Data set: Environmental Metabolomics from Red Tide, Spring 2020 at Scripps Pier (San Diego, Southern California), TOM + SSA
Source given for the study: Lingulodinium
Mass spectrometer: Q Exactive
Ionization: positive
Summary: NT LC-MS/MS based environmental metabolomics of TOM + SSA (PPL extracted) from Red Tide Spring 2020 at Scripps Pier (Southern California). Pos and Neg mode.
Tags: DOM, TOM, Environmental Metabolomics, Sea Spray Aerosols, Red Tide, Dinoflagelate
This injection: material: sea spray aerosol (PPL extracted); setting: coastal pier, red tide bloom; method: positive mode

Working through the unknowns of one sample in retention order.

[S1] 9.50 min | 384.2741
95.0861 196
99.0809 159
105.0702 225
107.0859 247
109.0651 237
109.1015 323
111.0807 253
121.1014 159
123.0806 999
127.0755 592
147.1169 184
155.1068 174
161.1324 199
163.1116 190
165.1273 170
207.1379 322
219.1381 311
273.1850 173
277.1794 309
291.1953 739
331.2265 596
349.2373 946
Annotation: C21H38NO5+; most likely C21H34O5 as [M+NH4]+. No structure assigned. (p = 0.84).
Peaks:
- m/z 349.2373 C21H33O4+ loss of H2O + NH3
- m/z 291.1953 C18H27O3+ loss of C3H11NO2
- m/z 273.1850 C18H25O2+
- m/z 207.1379 C13H19O2+
- m/z 165.1273 C11H17O+
- m/z 163.1116 C11H15O+
- m/z 161.1324 C12H17+
- m/z 155.1068 C9H15O2+
- m/z 147.1169 C11H15+
- m/z 127.0755 C7H11O2+
- m/z 111.0807 C7H11O+
- m/z 109.1015 C8H13+
- m/z 109.0651 C7H9O+
- m/z 107.0859 C8H11+
- m/z 105.0702 C8H9+
- m/z 99.0809 C6H11O+
- m/z 95.0861 C7H11+

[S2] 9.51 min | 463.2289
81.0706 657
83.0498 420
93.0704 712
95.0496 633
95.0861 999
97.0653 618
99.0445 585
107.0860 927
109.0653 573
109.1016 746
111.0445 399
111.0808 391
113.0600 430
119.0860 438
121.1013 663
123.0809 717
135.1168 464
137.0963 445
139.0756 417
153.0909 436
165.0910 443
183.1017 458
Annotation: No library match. Tentative formulas, best first: C20H35N2O10+ 0.43. Small ions: 135.1168 C10H15+, 119.0860 C9H11+, 113.0600 C6H9O2+, 111.0808 C7H11O+, 111.0445 C6H7O2+, 109.1016 C8H13+, 109.0653 C7H9O+, 107.0860 C8H11+, 99.0445 C5H7O2+, 97.0653 C6H9O+, 95.0861 C7H11+, 95.0496 C6H7O+, 93.0704 C7H9+, 83.0498 C5H7O+, 81.0706 C6H9+.

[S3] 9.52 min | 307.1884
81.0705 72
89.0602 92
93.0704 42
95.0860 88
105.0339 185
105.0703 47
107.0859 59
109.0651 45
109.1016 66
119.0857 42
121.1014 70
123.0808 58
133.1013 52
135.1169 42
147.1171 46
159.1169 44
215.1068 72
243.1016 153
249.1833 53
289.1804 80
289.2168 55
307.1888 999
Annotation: Ion formula probably C16H28NaO4+. Another ion of the same compound would help confirm this. (p = 0.75).
Peaks:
- m/z 307.1888 C16H28NaO4+ precursor
- m/z 249.1833 C14H26NaO2+ loss of C2H2O2
- m/z 159.1169 C12H15+
- m/z 147.1171 C11H15+
- m/z 135.1169 C10H15+
- m/z 119.0857 C9H11+
- m/z 109.1016 C8H13+
- m/z 109.0651 C7H9O+
- m/z 107.0859 C8H11+
- m/z 105.0703 C8H9+
- m/z 105.0339 C7H5O+
- m/z 95.0860 C7H11+
- m/z 93.0704 C7H9+
- m/z 81.0705 C6H9+

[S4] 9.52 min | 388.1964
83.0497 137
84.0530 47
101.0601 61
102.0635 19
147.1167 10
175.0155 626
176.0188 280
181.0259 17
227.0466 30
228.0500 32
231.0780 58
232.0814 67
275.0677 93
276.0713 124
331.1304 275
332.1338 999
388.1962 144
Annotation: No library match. Formula: undetermined. Precursor loses C4H8 to 332.1338. Small ions: 101.0601 C5H9O2+, 83.0497 C5H7O+.

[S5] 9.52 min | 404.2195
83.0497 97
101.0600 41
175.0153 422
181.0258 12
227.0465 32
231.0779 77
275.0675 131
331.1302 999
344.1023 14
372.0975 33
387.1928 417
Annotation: Likely metal adduct ion. (p = 0.57)

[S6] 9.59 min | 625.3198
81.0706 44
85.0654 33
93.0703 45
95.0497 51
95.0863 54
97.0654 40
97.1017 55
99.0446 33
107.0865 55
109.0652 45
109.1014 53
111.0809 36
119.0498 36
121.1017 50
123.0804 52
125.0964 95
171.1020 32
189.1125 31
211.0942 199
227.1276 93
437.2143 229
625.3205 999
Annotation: Ion formula probably C30H50NaO12+.
Peaks:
- m/z 625.3205 C30H50NaO12+ precursor
- m/z 437.2143 C21H34NaO8+
- m/z 227.1276 C12H19O4+
- m/z 211.0942 C9H16NaO4+
- m/z 189.1125 C9H17O4+
- m/z 171.1020 C9H15O3+
- m/z 125.0964 C8H13O+
- m/z 119.0498 C8H7O+
- m/z 111.0809 C7H11O+
- m/z 109.1014 C8H13+
- m/z 109.0652 C7H9O+
- m/z 107.0865 C8H11+
- m/z 99.0446 C5H7O2+
- m/z 97.1017 C7H13+
- m/z 97.0654 C6H9O+
- m/z 95.0863 C7H11+
- m/z 95.0497 C6H7O+
- m/z 93.0703 C7H9+
- m/z 85.0654 C5H9O+
- m/z 81.0706 C6H9+

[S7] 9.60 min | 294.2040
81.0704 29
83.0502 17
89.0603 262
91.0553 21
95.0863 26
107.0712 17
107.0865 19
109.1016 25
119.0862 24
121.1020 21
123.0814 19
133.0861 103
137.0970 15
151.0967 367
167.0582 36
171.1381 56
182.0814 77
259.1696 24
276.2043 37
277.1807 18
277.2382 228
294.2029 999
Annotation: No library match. Formula: undetermined. Small ions: 171.1381 C10H19O2+, 151.0967 C6H15O4+, 109.1016 C8H13+, 95.0863 C7H11+, 89.0603 C4H9O2+, 81.0704 C6H9+. Commonly read as 89.0603 (polyethylene glycol unit), though other structures fit.

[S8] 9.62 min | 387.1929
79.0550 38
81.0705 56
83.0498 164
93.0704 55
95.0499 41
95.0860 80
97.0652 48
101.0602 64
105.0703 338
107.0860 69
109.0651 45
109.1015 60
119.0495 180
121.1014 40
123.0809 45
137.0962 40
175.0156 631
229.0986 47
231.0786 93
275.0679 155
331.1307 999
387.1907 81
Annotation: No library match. Tentative formulas, best first: C19H32O6P+ 0.43. Precursor loses C4H8 to 331.1307. Small ions: 109.1015 C8H13+, 107.0860 C8H11+, 105.0703 C8H9+, 101.0602 C5H9O2+, 95.0860 C7H11+, 93.0704 C7H9+, 83.0498 C5H7O+, 81.0705 C6H9+.

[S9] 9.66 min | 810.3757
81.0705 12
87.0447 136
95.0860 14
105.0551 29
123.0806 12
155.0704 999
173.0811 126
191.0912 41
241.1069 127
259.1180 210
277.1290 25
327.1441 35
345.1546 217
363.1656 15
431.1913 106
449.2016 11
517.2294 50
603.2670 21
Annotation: Likely CC(O)CC(=O)OC(C)CC(=O)OC(C)CC(=O)OC(C)CC(=O)OC(C)CC(=O)OC(C)CC(=O)OC(C)CC(=O)OC(C)CC(=O)OC(C)CC(=O)O (C36H56O19, [M+NH4]+). Likely class: Carboxylic acids and derivatives. (p = 0.75).
Peaks:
- m/z 517.2294 C24H37O12+
- m/z 431.1913 C20H31O10+
- m/z 345.1546 C16H25O8+
- m/z 259.1180 C12H19O6+
- m/z 241.1069 C12H17O5+
- m/z 191.0912 C8H15O5+
- m/z 173.0811 C8H13O4+
- m/z 155.0704 C8H11O3+
- m/z 87.0447 C4H7O2+
Chance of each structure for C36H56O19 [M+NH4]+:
- 0.75 CC(O)CC(=O)OC(C)CC(=O)OC(C)CC(=O)OC(C)CC(=O)OC(C)CC(=O)OC(C)CC(=O)OC(C)CC(=O)OC(C)CC(=O)OC(C)CC(=O)O
- 0.25 other

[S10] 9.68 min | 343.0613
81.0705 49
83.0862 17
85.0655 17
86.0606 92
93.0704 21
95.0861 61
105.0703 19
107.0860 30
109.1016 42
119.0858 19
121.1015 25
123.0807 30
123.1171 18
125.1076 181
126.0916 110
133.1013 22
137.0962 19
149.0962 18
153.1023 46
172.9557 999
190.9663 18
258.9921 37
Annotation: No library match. Formula: undetermined. Small ions: 126.0916 C7H12NO+, 125.1076 C7H13N2+, 95.0861 C7H11+, 86.0606 C4H8NO+.

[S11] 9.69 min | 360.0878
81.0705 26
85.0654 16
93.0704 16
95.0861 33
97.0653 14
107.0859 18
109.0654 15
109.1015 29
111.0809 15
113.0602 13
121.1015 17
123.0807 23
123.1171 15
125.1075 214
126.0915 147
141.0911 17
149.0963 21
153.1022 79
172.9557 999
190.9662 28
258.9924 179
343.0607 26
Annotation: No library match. Formula: undetermined. Small ions: 153.1022 C8H13N2O+, 126.0915 C7H12NO+, 125.1075 C7H13N2+.

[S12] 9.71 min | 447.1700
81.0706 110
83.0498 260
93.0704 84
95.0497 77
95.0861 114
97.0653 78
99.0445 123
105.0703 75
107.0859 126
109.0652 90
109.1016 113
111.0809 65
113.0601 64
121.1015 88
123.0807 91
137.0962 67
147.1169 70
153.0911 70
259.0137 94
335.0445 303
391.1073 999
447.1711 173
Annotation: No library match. Tentative formulas, best first: C21H27N4O5S+ 0.26. Small ions: 147.1169 C11H15+, 113.0601 C6H9O2+, 111.0809 C7H11O+, 109.1016 C8H13+, 109.0652 C7H9O+, 107.0859 C8H11+, 105.0703 C8H9+, 99.0445 C5H7O2+, 97.0653 C6H9O+, 95.0861 C7H11+, 95.0497 C6H7O+, 93.0704 C7H9+, 83.0498 C5H7O+, 81.0706 C6H9+.

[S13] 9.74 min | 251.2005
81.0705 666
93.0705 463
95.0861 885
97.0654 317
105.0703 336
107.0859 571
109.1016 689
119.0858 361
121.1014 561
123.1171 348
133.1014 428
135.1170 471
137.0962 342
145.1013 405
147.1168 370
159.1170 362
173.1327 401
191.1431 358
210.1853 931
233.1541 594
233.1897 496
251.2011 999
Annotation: The ion is C16H27O2+. (p = 1.00).
Peaks:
- m/z 251.2011 C16H27O2+ precursor
- m/z 233.1897 C16H25O+ loss of H2O
- m/z 191.1431 C13H19O+ loss of C3H8O
- m/z 173.1327 C13H17+ loss of C3H10O2
- m/z 147.1168 C11H15+
- m/z 135.1170 C10H15+
- m/z 123.1171 C9H15+
- m/z 119.0858 C9H11+
- m/z 109.1016 C8H13+
- m/z 107.0859 C8H11+
- m/z 105.0703 C8H9+
- m/z 97.0654 C6H9O+
- m/z 95.0861 C7H11+
- m/z 93.0705 C7H9+
- m/z 81.0705 C6H9+

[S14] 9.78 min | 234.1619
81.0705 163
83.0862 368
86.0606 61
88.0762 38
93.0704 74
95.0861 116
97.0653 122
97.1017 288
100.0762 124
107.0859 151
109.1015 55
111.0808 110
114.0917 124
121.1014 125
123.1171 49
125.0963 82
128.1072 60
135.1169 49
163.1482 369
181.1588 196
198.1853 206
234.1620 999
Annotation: Ion formula probably C12H25ClNO+. (p = 0.79).
Peaks:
- m/z 234.1620 C12H25ClNO+ precursor
- m/z 198.1853 C12H24NO+ loss of HCl
- m/z 128.1072 C7H14NO+
- m/z 125.0963 C8H13O+
- m/z 123.1171 C9H15+
- m/z 114.0917 C6H12NO+
- m/z 111.0808 C7H11O+
- m/z 109.1015 C8H13+
- m/z 107.0859 C8H11+
- m/z 100.0762 C5H10NO+
- m/z 97.1017 C7H13+
- m/z 97.0653 C6H9O+
- m/z 95.0861 C7H11+
- m/z 93.0704 C7H9+
- m/z 88.0762 C4H10NO+
- m/z 86.0606 C4H8NO+
- m/z 83.0862 C6H11+
- m/z 81.0705 C6H9+

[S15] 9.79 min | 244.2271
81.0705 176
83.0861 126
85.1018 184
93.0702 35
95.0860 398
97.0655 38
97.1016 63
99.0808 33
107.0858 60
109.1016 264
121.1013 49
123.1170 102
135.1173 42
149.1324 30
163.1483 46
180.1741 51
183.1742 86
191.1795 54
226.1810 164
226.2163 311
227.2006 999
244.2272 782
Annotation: Likely N-lauroylethanolamine, CCCCCCCCCCCC(=O)NCCO or a close isomer (C14H29NO2, [M+H]+). Likely class: Organonitrogen compounds. (p = 0.71).
Peaks:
- m/z 244.2272 C14H30NO2+ precursor
- m/z 227.2006 C14H27O2+ loss of NH3
- m/z 226.2163 C14H28NO+ loss of H2O
- m/z 191.1795 C14H23+ loss of 2 H2O + NH3
- m/z 183.1742 C12H23O+ loss of C2H7NO
- m/z 163.1483 C12H19+ loss of C2H11NO2
- m/z 123.1170 C9H15+
- m/z 109.1016 C8H13+
- m/z 107.0858 C8H11+
- m/z 97.1016 C7H13+
- m/z 95.0860 C7H11+
- m/z 85.1018 C6H13+
- m/z 83.0861 C6H11+
- m/z 81.0705 C6H9+

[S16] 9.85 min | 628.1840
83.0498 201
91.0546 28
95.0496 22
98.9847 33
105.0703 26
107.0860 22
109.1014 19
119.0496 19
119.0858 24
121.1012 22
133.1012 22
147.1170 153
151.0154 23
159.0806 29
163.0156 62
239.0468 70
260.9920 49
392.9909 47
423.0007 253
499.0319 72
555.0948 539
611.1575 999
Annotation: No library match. Formula: undetermined. Small ions: 147.1170 C11H15+, 83.0498 C5H7O+.

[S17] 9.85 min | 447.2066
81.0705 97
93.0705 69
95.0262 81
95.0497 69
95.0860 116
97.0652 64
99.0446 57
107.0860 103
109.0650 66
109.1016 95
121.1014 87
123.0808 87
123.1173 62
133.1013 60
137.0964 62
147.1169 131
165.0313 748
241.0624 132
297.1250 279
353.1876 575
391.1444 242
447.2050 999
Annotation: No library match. Formula: undetermined. Precursor loses C4H8 to 391.1444. Small ions: 147.1169 C11H15+, 123.1173 C9H15+, 109.1016 C8H13+, 109.0650 C7H9O+, 107.0860 C8H11+, 99.0446 C5H7O2+, 97.0652 C6H9O+, 95.0860 C7H11+, 95.0497 C6H7O+, 93.0705 C7H9+, 81.0705 C6H9+.

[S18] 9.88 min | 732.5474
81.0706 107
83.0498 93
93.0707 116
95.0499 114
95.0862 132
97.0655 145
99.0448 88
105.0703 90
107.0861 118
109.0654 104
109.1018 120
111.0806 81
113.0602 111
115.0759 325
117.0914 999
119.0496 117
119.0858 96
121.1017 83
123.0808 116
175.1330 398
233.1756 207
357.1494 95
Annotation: [M+NH4]+ of C36H74O13; best candidate, uncertain: PPG (12), CC(O)COC(C)COC(C)COC(C)COC(C)COC(C)COC(C)COC(C)COC(C)COC(C)COC(C)COC(C)CO. Likely class: Organooxygen compounds. A better scan would help confirm this. (p = 0.63).
Peaks:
- m/z 233.1756 C12H25O4+
- m/z 175.1330 C9H19O3+
- m/z 119.0858 C9H11+
- m/z 119.0496 C8H7O+
- m/z 117.0914 C6H13O2+
- m/z 115.0759 C6H11O2+
- m/z 113.0602 C6H9O2+
- m/z 111.0806 C7H11O+
- m/z 109.1018 C8H13+
- m/z 109.0654 C7H9O+
- m/z 107.0861 C8H11+
- m/z 105.0703 C8H9+
- m/z 99.0448 C5H7O2+
- m/z 97.0655 C6H9O+
- m/z 95.0862 C7H11+
- m/z 95.0499 C6H7O+
- m/z 93.0707 C7H9+
- m/z 83.0498 C5H7O+
- m/z 81.0706 C6H9+
Chance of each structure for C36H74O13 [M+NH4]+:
- 0.63 PPG (12), CC(O)COC(C)COC(C)COC(C)COC(C)COC(C)COC(C)COC(C)COC(C)COC(C)COC(C)COC(C)CO
- 0.04 OCCCOCCCOCCCOCCCOCCCOCCCOCCCOCCCOCCCOCCCOCCCOCCCO
- 0.33 other

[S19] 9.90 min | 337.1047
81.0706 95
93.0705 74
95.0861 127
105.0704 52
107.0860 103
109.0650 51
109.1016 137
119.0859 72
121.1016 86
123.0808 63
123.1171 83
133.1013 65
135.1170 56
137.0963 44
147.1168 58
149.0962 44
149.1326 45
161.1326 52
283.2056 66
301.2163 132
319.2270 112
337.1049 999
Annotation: Ion formula probably C18H18NaO5+. (p = 0.61).
Peaks:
- m/z 337.1049 C18H18NaO5+ precursor
- m/z 149.0962 C10H13O+
- m/z 147.1168 C11H15+
- m/z 135.1170 C10H15+
- m/z 119.0859 C9H11+
- m/z 109.1016 C8H13+
- m/z 109.0650 C7H9O+
- m/z 107.0860 C8H11+
- m/z 105.0704 C8H9+
- m/z 95.0861 C7H11+
- m/z 93.0705 C7H9+
- m/z 81.0706 C6H9+

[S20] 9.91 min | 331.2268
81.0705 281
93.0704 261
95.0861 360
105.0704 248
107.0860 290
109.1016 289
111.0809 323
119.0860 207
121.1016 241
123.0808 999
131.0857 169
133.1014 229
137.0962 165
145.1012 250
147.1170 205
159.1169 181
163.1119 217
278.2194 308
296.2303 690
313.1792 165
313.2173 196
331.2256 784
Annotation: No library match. Formula: undetermined. Precursor loses H2O to 313.2173. Small ions: 163.1119 C11H15O+, 159.1169 C12H15+, 147.1170 C11H15+, 145.1012 C11H13+, 131.0857 C10H11+, 119.0860 C9H11+, 111.0809 C7H11O+, 109.1016 C8H13+, 107.0860 C8H11+, 105.0704 C8H9+, 95.0861 C7H11+, 93.0704 C7H9+, 81.0705 C6H9+.

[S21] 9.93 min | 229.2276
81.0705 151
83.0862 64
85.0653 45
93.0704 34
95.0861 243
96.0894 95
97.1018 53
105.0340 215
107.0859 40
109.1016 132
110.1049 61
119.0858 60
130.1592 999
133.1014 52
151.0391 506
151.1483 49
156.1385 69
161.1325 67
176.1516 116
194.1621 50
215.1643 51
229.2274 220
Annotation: Ion formula probably C13H29N2O+. The call may need more than this one scan. (p = 0.83).
Peaks:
- m/z 229.2274 C13H29N2O+ precursor
- m/z 156.1385 C9H18NO+ loss of C4H11N
- m/z 151.1483 C11H19+ loss of C2H10N2O
- m/z 130.1592 C8H20N+ loss of C5H9NO
- m/z 119.0858 C9H11+
- m/z 109.1016 C8H13+
- m/z 107.0859 C8H11+
- m/z 97.1018 C7H13+
- m/z 95.0861 C7H11+
- m/z 85.0653 C5H9O+
- m/z 83.0862 C6H11+
- m/z 81.0705 C6H9+
Chance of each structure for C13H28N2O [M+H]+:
- 0.16 1,1,3-tributylurea, CCCCNC(=O)N(CCCC)CCCC
- 0.84 other

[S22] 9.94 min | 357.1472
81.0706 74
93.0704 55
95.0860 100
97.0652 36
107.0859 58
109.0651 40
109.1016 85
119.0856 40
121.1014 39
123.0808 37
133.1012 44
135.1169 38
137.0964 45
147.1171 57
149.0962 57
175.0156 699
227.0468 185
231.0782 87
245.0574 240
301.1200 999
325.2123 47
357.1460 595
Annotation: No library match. Formula: undetermined. Small ions: 149.0962 C10H13O+, 147.1171 C11H15+, 109.1016 C8H13+, 107.0859 C8H11+, 95.0860 C7H11+, 93.0704 C7H9+, 81.0706 C6H9+.
